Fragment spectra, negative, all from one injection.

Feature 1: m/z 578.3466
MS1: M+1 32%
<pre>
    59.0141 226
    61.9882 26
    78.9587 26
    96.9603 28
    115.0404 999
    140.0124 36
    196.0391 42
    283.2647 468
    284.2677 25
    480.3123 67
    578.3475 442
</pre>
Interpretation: Tentatively the lipid PE 23:1;O (C28H54NO9P, [M-H]-). (p = 0.53). RT 6.4 min. CE 28.
Annotated peaks: m/z 59.0141 C2H3O2-; m/z 115.0404 C5H7O3-; m/z 196.0391 C5H11NO5P-; m/z 283.2647 C18H35O2-; m/z 578.3475 C28H53NO9P- (precursor)

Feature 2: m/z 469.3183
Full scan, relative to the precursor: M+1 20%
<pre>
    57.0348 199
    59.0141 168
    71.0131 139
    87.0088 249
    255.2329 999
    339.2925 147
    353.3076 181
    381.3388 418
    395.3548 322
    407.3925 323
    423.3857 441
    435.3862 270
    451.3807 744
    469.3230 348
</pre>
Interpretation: Likely formula C24H42O5 ([M+CH3COO]-, ion C26H45O7-). This ion alone may not settle the call. (p = 0.84). RT 6.4 min. CE 28.
Annotated peaks: m/z 57.0348 C3H5O-; m/z 59.0141 C2H3O2-; m/z 71.0131 C3H3O2-; m/z 87.0088 C3H3O3-; m/z 255.2329 C16H31O2-; m/z 353.3076 C22H41O3-; m/z 381.3388 C24H45O3- (loss of C2O4); m/z 469.3230 C26H45O7- (precursor)

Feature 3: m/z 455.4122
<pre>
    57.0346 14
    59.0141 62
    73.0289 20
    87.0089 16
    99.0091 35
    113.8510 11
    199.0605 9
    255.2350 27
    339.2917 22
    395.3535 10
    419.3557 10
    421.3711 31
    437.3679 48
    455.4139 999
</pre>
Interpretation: Best ion formula, uncertain: C28H55O4-. (p = 0.63) The spectrum may be mixed. RT 6.5 min. CE 28.
Annotated peaks: m/z 57.0346 C3H5O-; m/z 59.0141 C2H3O2-; m/z 73.0289 C3H5O2-; m/z 87.0089 C3H3O3-; m/z 99.0091 C4H3O3-; m/z 339.2917 C21H39O3-; m/z 395.3535 C25H47O3- (loss of C3H8O); m/z 421.3711 C27H49O3- (loss of CH6O); m/z 455.4139 C28H55O4- (precursor)

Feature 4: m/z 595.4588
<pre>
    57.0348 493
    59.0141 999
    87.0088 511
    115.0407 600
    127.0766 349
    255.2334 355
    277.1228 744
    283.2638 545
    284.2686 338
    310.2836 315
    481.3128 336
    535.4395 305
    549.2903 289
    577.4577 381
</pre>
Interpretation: Best ion formula, uncertain: C35H63O7-. (p = 0.71) The spectrum may be mixed. RT 6.5 min. CE 28.
Annotated peaks: m/z 57.0348 C3H5O-; m/z 59.0141 C2H3O2-; m/z 87.0088 C3H3O3-; m/z 115.0407 C5H7O3-; m/z 127.0766 C7H11O2-; m/z 255.2334 C16H31O2-; m/z 283.2638 C18H35O2-; m/z 535.4395 C33H59O5- (loss of C2H4O2)

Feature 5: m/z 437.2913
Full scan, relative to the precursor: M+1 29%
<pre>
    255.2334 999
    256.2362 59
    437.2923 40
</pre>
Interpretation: Best ion formula, uncertain: C25H41O6-. (p = 0.84). RT 6.5 min. CE 28.
Annotated peaks: m/z 255.2334 C16H31O2-; m/z 437.2923 C25H41O6- (precursor)

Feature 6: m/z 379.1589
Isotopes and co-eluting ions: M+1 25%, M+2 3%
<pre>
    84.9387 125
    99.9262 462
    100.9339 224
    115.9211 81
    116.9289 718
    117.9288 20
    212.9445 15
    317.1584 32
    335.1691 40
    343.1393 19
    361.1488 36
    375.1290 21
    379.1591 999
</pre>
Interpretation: Likely metal adduct ion. (p = 0.55). RT 6.5 min. CE 28.

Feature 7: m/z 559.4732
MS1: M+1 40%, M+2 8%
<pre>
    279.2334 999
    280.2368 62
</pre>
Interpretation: Best ion formula, uncertain: C36H63O4-. (p = 0.81). RT 6.5 min. CE 28.
Annotated peaks: m/z 279.2334 C18H31O2-

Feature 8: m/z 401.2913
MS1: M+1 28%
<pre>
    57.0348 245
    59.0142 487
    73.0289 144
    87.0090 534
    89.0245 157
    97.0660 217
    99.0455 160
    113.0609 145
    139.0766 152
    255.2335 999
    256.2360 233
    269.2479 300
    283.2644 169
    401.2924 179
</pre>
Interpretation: [M-H]- of C22H42O6; a weak lead is Span 40, CCCCCCCCCCCCCCCC(=O)OCC(O)C1OCC(O)C1O or something close to it. (p = 0.52). RT 6.5 min. CE 28.
Ranked candidates for C22H42O6 [M-H]-: Span 40, CCCCCCCCCCCCCCCC(=O)OCC(O)C1OCC(O)C1O (0.46); CCCCCCCCCCCCCCCC(=O)OC1OC(C)C(O)C(O)C1O (0.03); Triethylene glycol bis(2-ethylhexanoate), CCCCC(CC)C(=O)OCCOCCOCCOC(=O)C(CC)CCCC (0.03); other (0.48)
Annotated peaks: m/z 57.0348 C3H5O-; m/z 59.0142 C2H3O2-; m/z 73.0289 C3H5O2-; m/z 87.0090 C3H3O3-; m/z 89.0245 C3H5O3-; m/z 97.0660 C6H9O-; m/z 99.0455 C5H7O2-; m/z 113.0609 C6H9O2-; m/z 139.0766 C8H11O2-; m/z 255.2335 C16H31O2-; m/z 283.2644 C18H35O2-; m/z 401.2924 C22H41O6- (precursor)

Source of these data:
Species: Mus musculus
MS platform: Thermo Q Exactive HF hybrid Orbitrap
Preparation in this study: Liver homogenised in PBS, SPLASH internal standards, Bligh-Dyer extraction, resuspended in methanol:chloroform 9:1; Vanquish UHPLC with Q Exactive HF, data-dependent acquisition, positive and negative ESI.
Medium: standard chow diet
Material: liver
Data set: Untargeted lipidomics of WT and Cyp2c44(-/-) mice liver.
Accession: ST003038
